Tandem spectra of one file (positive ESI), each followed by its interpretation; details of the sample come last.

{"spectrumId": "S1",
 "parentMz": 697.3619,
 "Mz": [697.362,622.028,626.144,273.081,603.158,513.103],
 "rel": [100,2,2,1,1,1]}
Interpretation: Tentative composition C37H51N4O9+. The selected precursor is its M+2 isotope peak. It comes off at 4.0 min.

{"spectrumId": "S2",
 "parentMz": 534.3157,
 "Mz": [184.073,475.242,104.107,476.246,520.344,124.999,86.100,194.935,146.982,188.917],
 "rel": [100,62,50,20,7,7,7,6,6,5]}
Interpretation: Losses from the precursor: C3H9N to 475.242. Tentative composition C24H50NNaO8P+. Another ion of the same compound would help confirm this. It comes off at 5.9 min.

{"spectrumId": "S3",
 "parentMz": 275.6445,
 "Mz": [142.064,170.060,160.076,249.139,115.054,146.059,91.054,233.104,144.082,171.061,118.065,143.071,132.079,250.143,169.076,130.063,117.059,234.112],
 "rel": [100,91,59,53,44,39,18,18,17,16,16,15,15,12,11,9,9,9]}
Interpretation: No formula scored well. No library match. It comes off at 6.6 min.

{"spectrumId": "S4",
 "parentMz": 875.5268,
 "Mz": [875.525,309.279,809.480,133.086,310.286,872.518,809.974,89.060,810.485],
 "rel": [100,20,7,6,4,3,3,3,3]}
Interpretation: Fragments with one fitting formula: 133.086 C6H13O3+, 89.060 C4H9O2+. No formula scored well. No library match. It comes off at 8.2 min.

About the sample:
Source given for the study: food metagenome
Mass spectrometer: maXis
Study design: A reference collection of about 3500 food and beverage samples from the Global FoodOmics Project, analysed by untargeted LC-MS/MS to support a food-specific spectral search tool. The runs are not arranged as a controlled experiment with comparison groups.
Material: food and beverage
Method: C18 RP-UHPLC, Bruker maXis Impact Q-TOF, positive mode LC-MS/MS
Extract: ethanol
Dataset: Global Foodomics dataset 3500
